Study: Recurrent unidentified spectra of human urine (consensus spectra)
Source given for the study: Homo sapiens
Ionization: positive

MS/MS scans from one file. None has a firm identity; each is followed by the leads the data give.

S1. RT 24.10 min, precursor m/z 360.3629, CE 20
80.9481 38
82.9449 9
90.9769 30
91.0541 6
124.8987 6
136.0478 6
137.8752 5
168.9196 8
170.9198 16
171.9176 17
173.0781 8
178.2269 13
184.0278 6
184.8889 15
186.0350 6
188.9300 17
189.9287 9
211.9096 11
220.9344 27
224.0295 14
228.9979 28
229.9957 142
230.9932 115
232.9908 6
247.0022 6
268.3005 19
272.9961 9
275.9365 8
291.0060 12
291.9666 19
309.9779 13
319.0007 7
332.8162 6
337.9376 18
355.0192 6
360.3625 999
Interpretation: Best ion formula, uncertain: C25H46N+.

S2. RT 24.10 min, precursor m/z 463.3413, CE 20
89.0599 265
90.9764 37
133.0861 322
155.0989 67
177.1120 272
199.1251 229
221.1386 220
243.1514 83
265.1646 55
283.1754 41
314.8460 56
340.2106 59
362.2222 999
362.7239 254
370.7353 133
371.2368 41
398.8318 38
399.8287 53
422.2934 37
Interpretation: Low-mass fragments fit 133.0861 C6H13O3+, 89.0599 C4H9O2+. Possible markers: 133.0861 (polyethylene glycol unit), 89.0599 (polyethylene glycol unit).

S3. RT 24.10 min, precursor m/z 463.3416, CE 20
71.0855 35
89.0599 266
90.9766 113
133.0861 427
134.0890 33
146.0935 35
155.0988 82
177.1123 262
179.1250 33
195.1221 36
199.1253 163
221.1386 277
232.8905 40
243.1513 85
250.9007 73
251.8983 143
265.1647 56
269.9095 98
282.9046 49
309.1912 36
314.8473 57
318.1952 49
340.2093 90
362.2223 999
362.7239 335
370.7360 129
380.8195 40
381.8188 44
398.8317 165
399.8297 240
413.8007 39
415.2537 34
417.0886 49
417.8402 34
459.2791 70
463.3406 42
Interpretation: Low-mass fragments fit 133.0861 C6H13O3+, 89.0599 C4H9O2+. Possible markers: 133.0861 (polyethylene glycol unit), 89.0599 (polyethylene glycol unit).

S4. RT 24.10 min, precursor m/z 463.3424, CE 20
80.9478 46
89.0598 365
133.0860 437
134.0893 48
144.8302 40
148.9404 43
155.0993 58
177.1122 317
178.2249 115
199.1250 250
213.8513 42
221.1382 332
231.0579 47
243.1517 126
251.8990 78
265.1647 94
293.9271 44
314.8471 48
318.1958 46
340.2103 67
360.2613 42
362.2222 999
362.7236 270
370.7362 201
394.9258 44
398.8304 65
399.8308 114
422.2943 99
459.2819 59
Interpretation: Low-mass fragments fit 133.0860 C6H13O3+, 89.0598 C4H9O2+. Possible markers: 133.0860 (polyethylene glycol unit), 89.0598 (polyethylene glycol unit).

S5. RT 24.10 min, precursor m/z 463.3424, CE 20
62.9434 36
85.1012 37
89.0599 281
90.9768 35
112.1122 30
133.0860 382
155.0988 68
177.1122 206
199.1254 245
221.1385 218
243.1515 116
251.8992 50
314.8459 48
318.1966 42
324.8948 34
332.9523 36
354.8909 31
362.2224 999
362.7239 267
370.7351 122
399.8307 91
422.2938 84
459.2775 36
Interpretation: Low-mass fragments fit 133.0860 C6H13O3+, 89.0599 C4H9O2+. Possible markers: 133.0860 (polyethylene glycol unit), 89.0599 (polyethylene glycol unit).

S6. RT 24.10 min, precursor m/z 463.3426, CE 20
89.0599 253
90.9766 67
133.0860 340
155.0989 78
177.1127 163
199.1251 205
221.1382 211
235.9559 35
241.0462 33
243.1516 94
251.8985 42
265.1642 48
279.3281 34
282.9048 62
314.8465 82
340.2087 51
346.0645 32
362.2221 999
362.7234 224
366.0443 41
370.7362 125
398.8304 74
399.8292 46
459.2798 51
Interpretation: Low-mass fragments fit 133.0860 C6H13O3+, 89.0599 C4H9O2+. Possible markers: 133.0860 (polyethylene glycol unit), 89.0599 (polyethylene glycol unit).

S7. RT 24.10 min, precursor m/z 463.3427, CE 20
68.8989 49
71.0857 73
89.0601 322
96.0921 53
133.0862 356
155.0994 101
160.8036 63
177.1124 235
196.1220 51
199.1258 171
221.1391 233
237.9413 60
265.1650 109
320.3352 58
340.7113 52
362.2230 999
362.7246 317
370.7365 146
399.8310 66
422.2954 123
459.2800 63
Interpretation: Low-mass fragments fit 133.0862 C6H13O3+, 89.0601 C4H9O2+, 71.0857 C5H11+. Possible markers: 133.0862 (polyethylene glycol unit), 89.0601 (polyethylene glycol unit).

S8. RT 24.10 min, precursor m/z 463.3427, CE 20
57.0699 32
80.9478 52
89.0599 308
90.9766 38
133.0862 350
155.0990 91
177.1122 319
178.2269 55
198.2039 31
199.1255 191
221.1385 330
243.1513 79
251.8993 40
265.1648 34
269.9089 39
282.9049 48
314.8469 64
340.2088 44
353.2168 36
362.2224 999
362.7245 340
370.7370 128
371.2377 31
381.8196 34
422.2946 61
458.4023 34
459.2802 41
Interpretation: Low-mass fragments fit 133.0862 C6H13O3+, 89.0599 C4H9O2+. Possible markers: 133.0862 (polyethylene glycol unit), 89.0599 (polyethylene glycol unit).

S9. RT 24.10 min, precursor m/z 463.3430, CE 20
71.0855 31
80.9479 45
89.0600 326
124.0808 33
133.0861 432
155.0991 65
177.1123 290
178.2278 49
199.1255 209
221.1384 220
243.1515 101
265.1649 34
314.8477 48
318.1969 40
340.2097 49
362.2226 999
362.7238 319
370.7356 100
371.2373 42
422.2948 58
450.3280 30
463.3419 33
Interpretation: Low-mass fragments fit 133.0861 C6H13O3+, 89.0600 C4H9O2+. Possible markers: 133.0861 (polyethylene glycol unit), 89.0600 (polyethylene glycol unit).

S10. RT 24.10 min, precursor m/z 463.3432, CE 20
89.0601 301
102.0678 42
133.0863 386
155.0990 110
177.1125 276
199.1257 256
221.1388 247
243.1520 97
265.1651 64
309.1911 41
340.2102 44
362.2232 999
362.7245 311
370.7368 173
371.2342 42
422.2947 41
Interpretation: Low-mass fragments fit 133.0863 C6H13O3+, 89.0601 C4H9O2+. Possible markers: 133.0863 (polyethylene glycol unit), 89.0601 (polyethylene glycol unit).

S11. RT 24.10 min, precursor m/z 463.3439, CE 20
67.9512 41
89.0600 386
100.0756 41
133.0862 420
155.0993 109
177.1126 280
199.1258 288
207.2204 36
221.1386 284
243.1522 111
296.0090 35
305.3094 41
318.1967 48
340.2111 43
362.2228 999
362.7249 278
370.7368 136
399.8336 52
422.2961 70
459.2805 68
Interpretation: Low-mass fragments fit 133.0862 C6H13O3+, 89.0600 C4H9O2+. Possible markers: 133.0862 (polyethylene glycol unit), 89.0600 (polyethylene glycol unit).

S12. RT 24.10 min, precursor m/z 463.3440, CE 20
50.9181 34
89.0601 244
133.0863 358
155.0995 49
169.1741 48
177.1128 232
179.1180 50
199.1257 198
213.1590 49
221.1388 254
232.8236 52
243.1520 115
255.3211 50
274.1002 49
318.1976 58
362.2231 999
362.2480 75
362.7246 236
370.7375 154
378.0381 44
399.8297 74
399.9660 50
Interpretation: Low-mass fragments fit 133.0863 C6H13O3+, 89.0601 C4H9O2+. Possible markers: 133.0863 (polyethylene glycol unit), 89.0601 (polyethylene glycol unit).

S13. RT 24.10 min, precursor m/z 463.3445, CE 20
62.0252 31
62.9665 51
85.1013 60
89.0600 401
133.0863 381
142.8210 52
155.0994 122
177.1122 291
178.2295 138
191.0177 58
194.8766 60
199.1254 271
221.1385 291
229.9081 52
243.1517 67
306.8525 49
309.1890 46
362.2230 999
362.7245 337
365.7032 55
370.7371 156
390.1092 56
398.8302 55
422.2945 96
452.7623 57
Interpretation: Low-mass fragments fit 133.0863 C6H13O3+, 89.0600 C4H9O2+, 85.1013 C6H13+. Possible markers: 133.0863 (polyethylene glycol unit), 89.0600 (polyethylene glycol unit).

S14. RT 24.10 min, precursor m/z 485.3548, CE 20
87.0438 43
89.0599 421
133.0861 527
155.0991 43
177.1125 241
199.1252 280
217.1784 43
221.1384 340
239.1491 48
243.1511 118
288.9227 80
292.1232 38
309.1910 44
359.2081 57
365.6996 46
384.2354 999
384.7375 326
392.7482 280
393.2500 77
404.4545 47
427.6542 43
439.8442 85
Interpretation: Low-mass fragments fit 133.0861 C6H13O3+, 89.0599 C4H9O2+. Possible markers: 133.0861 (polyethylene glycol unit), 89.0599 (polyethylene glycol unit).

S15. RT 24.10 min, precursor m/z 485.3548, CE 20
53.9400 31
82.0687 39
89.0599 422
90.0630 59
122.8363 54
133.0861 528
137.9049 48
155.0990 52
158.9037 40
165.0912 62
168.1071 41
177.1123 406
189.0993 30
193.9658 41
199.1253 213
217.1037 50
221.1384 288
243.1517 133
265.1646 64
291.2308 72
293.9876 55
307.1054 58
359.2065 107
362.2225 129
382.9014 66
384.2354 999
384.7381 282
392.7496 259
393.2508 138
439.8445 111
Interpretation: Low-mass fragments fit 165.0912 C10H13O2+, 133.0861 C6H13O3+, 89.0599 C4H9O2+. Possible markers: 133.0861 (polyethylene glycol unit), 89.0599 (polyethylene glycol unit).

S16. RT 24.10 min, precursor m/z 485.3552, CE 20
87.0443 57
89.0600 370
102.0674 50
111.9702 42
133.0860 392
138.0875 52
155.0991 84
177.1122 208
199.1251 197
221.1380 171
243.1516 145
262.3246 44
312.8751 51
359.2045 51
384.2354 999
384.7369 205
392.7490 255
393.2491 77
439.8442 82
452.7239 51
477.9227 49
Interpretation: Low-mass fragments fit 133.0860 C6H13O3+, 89.0600 C4H9O2+, 87.0443 C4H7O2+. Possible markers: 133.0860 (polyethylene glycol unit), 89.0600 (polyethylene glycol unit).
